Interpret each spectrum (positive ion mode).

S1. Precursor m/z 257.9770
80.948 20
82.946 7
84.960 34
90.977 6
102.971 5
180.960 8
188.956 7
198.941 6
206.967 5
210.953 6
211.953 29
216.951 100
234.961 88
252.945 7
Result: Reads as inorganic or metal-containing ion. Retention 0.6 min.

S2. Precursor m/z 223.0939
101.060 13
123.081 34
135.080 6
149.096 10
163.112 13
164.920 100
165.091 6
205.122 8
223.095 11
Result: Ion formula probably C10H16NaO4+. This spectrum alone may not be enough to confirm it. Retention 0.6 min.

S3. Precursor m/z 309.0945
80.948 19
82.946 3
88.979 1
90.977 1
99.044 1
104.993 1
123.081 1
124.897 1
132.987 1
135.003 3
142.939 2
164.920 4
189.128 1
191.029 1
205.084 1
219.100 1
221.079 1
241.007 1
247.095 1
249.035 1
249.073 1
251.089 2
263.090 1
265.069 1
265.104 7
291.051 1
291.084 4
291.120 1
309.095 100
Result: Precursor loses H2O to 291.084, CO2 to 265.104. Retention 0.7 min.

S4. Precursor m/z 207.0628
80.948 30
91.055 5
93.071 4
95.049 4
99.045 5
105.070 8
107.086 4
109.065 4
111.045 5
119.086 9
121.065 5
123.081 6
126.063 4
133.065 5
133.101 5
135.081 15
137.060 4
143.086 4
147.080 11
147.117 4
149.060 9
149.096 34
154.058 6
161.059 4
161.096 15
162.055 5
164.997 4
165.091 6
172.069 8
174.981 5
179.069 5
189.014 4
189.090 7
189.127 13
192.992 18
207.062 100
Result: Ion formula probably C9H12NaO4+. This ion alone may not settle the call. Retention 0.8 min.

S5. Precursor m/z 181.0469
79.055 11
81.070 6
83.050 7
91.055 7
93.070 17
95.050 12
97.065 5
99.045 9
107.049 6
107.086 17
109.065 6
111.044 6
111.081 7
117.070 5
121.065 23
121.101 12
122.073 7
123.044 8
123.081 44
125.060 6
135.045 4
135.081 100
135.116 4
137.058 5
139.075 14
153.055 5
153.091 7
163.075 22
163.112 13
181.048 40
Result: Ion formula probably C7H10NaO4+. Possibly formed in the source. Retention 0.8 min.

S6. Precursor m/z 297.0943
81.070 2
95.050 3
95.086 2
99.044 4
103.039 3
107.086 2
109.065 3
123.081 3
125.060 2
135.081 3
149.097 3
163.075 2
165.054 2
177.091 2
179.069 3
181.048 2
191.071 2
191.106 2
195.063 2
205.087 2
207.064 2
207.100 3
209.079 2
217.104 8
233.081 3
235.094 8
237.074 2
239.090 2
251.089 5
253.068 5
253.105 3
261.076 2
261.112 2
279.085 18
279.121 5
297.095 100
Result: Ion C12H18NaO7+, likely [M+Na]+ of C12H18O7; structure open. Retention 1.1 min.
Peaks:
- 297.095 = C12H18NaO7+ precursor
- 279.085 = C12H16NaO6+
- 253.105 = C11H18NaO5+
- 253.068 = C10H14NaO6+
- 251.089 = C11H16NaO5+
- 239.090 = C10H16NaO5+
- 237.074 = C10H14NaO5+
- 235.094 = C11H16NaO4+
- 209.079 = C9H14NaO4+
- 207.100 = C10H16NaO3+
- 207.064 = C9H12NaO4+
- 205.087 = C12H13O3+
- 195.063 = C8H12NaO4+
- 191.071 = C11H11O3+
- 181.048 = C7H10NaO4+
- 179.069 = C8H12NaO3+
- 177.091 = C11H13O2+
- 163.075 = C10H11O2+
- 125.060 = C7H9O2+
- 109.065 = C7H9O+
- 107.086 = C8H11+
- 103.039 = C4H7O3+
- 99.044 = C5H7O2+
- 95.086 = C7H11+
- 95.050 = C6H7O+
- 81.070 = C6H9+

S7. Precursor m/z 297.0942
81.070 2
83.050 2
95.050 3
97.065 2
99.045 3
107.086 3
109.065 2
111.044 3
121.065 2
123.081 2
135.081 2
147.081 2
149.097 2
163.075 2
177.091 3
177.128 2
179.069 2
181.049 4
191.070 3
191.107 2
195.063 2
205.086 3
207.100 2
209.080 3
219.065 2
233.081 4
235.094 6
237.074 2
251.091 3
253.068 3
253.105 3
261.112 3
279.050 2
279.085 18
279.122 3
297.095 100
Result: Ion C12H18NaO7+, likely [M+Na]+ of C12H18O7; structure open. Retention 1.5 min.
Peaks:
- 297.095 = C12H18NaO7+ precursor
- 279.085 = C12H16NaO6+
- 253.105 = C11H18NaO5+
- 253.068 = C10H14NaO6+
- 237.074 = C10H14NaO5+
- 235.094 = C11H16NaO4+
- 219.065 = C12H11O4+
- 207.100 = C10H16NaO3+
- 205.086 = C12H13O3+
- 195.063 = C8H12NaO4+
- 191.070 = C11H11O3+
- 179.069 = C8H12NaO3+
- 177.091 = C11H13O2+
- 147.081 = C10H11O+
- 121.065 = C8H9O+
- 111.044 = C6H7O2+
- 109.065 = C7H9O+
- 107.086 = C8H11+
- 99.045 = C5H7O2+
- 97.065 = C6H9O+
- 95.050 = C6H7O+
- 83.050 = C5H7O+
- 81.070 = C6H9+

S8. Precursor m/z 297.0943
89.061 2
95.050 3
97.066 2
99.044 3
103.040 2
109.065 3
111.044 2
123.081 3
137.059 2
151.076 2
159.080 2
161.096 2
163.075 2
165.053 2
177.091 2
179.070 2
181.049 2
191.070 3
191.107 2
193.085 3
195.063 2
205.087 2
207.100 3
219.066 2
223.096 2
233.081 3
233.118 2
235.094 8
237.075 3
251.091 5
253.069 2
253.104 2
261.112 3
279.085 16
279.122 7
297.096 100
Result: Ion C12H18NaO7+, likely [M+Na]+ of C12H18O7; structure open. Retention 2.2 min.
Peaks:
- 297.096 = C12H18NaO7+ precursor
- 253.104 = C11H18NaO5+
- 253.069 = C10H14NaO6+
- 237.075 = C10H14NaO5+
- 235.094 = C11H16NaO4+
- 223.096 = C12H15O4+
- 219.066 = C12H11O4+
- 207.100 = C10H16NaO3+
- 205.087 = C12H13O3+
- 195.063 = C8H12NaO4+
- 193.085 = C9H14NaO3+
- 191.070 = C11H11O3+
- 179.070 = C10H11O3+
- 177.091 = C11H13O2+
- 165.053 = C7H10NaO3+
- 163.075 = C10H11O2+
- 161.096 = C11H13O+
- 159.080 = C11H11O+
- 151.076 = C9H11O2+
- 137.059 = C8H9O2+
- 111.044 = C6H7O2+
- 109.065 = C7H9O+
- 103.040 = C4H7O3+
- 99.044 = C5H7O2+
- 97.066 = C6H9O+
- 95.050 = C6H7O+
- 89.061 = C4H9O2+

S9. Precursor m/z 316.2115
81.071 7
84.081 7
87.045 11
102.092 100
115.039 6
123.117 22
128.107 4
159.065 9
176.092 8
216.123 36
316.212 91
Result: [M+H]+ of C16H29NO5; best candidate, uncertain: COC(=O)CCC(=O)OCCN1C(C)(C)CC(O)CC1(C)C. Likely class: Fatty Acyls. Retention 2.2 min.
Peaks:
- 316.212 = C16H30NO5+ precursor
- 216.123 = C10H18NO4+
- 176.092 = C7H14NO4+
- 159.065 = C7H11O4+
- 128.107 = C7H14NO+
- 123.117 = C9H15+
- 115.039 = C5H7O3+
- 102.092 = C5H12NO+
- 87.045 = C4H7O2+
- 84.081 = C5H10N+
- 81.071 = C6H9+
Possible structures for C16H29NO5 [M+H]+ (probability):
- COC(=O)CCC(=O)OCCN1C(C)(C)CC(O)CC1(C)C: 0.61
- C=C(CC(=O)OC)OOCCN1C(C)(C)CC(O)CC1(C)C: 0.07
- COC(=O)CCC(=O)OCCN1C(C)(C)CCC(O)C1(C)C: 0.05
- not listed: 0.27

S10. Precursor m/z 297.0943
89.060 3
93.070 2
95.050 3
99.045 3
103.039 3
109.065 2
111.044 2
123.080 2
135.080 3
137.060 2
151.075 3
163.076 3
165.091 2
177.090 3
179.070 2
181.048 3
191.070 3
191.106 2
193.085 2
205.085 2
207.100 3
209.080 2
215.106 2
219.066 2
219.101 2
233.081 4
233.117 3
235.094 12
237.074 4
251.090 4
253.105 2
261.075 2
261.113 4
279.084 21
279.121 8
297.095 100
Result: Ion C12H18NaO7+, likely [M+Na]+ of C12H18O7; structure open. Retention 2.7 min.
Peaks:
- 297.095 = C12H18NaO7+ precursor
- 279.084 = C12H16NaO6+
- 253.105 = C11H18NaO5+
- 251.090 = C11H16NaO5+
- 237.074 = C10H14NaO5+
- 235.094 = C11H16NaO4+
- 219.066 = C12H11O4+
- 207.100 = C10H16NaO3+
- 205.085 = C12H13O3+
- 193.085 = C9H14NaO3+
- 191.070 = C11H11O3+
- 181.048 = C7H10NaO4+
- 165.091 = C10H13O2+
- 163.076 = C10H11O2+
- 151.075 = C9H11O2+
- 137.060 = C8H9O2+
- 111.044 = C6H7O2+
- 109.065 = C7H9O+
- 103.039 = C4H7O3+
- 99.045 = C5H7O2+
- 95.050 = C6H7O+
- 93.070 = C7H9+
- 89.060 = C4H9O2+

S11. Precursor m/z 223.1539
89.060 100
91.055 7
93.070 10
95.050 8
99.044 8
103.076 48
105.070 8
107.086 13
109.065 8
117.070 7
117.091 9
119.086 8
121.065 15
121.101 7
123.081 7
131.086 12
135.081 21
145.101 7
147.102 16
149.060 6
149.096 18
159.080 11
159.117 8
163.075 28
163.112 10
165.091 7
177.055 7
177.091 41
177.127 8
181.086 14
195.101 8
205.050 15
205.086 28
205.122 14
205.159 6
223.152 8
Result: Ion formula probably C10H23O5+. This spectrum alone may not be enough to confirm it. Retention 3.1 min.
Peaks:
- 223.152 = C10H23O5+ precursor
- 147.102 = C7H15O3+
- 121.065 = C8H9O+
- 119.086 = C9H11+
- 117.091 = C6H13O2+
- 117.070 = C9H9+
- 109.065 = C7H9O+
- 107.086 = C8H11+
- 105.070 = C8H9+
- 103.076 = C5H11O2+
- 99.044 = C5H7O2+
- 95.050 = C6H7O+
- 93.070 = C7H9+
- 91.055 = C7H7+
- 89.060 = C4H9O2+
Possible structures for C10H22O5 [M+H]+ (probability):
- Tetraglyme, COCCOCCOCCOCCOC: 0.12
- not listed: 0.88

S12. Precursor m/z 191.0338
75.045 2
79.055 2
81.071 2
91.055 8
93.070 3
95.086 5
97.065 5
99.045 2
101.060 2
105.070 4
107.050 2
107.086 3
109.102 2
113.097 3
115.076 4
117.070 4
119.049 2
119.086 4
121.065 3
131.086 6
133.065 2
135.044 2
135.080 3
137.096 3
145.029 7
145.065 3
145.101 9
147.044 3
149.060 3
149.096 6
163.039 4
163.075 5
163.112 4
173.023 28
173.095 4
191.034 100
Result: Composition C10H7O4+; not identified further. Retention 3.2 min.

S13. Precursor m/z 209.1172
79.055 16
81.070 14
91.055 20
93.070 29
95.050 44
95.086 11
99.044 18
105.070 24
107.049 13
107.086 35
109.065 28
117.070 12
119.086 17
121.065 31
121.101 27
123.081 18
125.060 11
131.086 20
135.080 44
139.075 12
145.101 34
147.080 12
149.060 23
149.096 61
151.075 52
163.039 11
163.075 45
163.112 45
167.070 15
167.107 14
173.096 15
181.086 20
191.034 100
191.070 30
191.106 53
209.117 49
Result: Composition C12H17O3+; not identified further. Retention 3.5 min.
Peaks:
- 209.117 = C12H17O3+ precursor
- 191.106 = C12H15O2+
- 181.086 = C10H13O3+
- 173.096 = C12H13O+
- 167.107 = C10H15O2+
- 167.070 = C9H11O3+
- 163.112 = C11H15O+
- 163.075 = C10H11O2+
- 151.075 = C9H11O2+
- 149.060 = C9H9O2+
- 147.080 = C10H11O+
- 145.101 = C11H13+
- 139.075 = C8H11O2+
- 131.086 = C10H11+
- 125.060 = C7H9O2+
- 121.065 = C8H9O+
- 119.086 = C9H11+
- 117.070 = C9H9+
- 109.065 = C7H9O+
- 107.086 = C8H11+
- 107.049 = C7H7O+
- 105.070 = C8H9+
- 99.044 = C5H7O2+
- 95.086 = C7H11+
- 95.050 = C6H7O+
- 93.070 = C7H9+
- 91.055 = C7H7+
- 81.070 = C6H9+
- 79.055 = C6H7+

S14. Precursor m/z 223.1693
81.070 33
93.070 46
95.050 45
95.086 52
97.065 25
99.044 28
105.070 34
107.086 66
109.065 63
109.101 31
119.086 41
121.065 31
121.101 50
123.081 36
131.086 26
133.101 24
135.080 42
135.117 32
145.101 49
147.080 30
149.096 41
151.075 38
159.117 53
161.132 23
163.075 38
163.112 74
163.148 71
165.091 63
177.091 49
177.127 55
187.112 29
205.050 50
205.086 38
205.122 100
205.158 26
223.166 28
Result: Ion C14H23O2+, likely [M+H]+ of C14H22O2; structure open. Retention 4.8 min.
Peaks:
- 205.158 = C14H21O+
- 177.127 = C12H17O+
- 165.091 = C10H13O2+
- 163.148 = C12H19+
- 163.112 = C11H15O+
- 161.132 = C12H17+
- 159.117 = C12H15+
- 151.075 = C9H11O2+
- 145.101 = C11H13+
- 135.117 = C10H15+
- 121.065 = C8H9O+
- 119.086 = C9H11+
- 109.101 = C8H13+
- 109.065 = C7H9O+
- 107.086 = C8H11+
- 105.070 = C8H9+
- 99.044 = C5H7O2+
- 97.065 = C6H9O+
- 95.086 = C7H11+
- 95.050 = C6H7O+
- 93.070 = C7H9+
- 81.070 = C6H9+

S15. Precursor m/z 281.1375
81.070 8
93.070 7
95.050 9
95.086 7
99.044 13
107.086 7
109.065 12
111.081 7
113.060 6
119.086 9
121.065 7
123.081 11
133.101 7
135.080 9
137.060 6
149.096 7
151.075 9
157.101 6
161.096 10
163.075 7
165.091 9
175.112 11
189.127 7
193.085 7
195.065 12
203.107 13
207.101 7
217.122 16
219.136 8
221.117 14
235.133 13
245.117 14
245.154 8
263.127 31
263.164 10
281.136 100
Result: Precursor loses H2O to 263.127, 2 H2O to 245.117, C2H4O2 to 221.117, CH2O2 + H2O to 217.122. Low-mass fragments fit 161.096 C11H13O+, 157.101 C12H13+, 121.065 C8H9O+, 119.086 C9H11+, 113.060 C6H9O2+, 111.081 C7H11O+, 109.065 C7H9O+, 107.086 C8H11+, 99.044 C5H7O2+, 95.086 C7H11+, 95.050 C6H7O+, 93.070 C7H9+, 81.070 C6H9+. Retention 5.0 min.

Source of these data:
Source given for the study: Lingulodinium
MS platform: Q Exactive
Method: positive mode
Material: sea spray aerosol (PPL extracted)
Setting: coastal pier, red tide bloom
Data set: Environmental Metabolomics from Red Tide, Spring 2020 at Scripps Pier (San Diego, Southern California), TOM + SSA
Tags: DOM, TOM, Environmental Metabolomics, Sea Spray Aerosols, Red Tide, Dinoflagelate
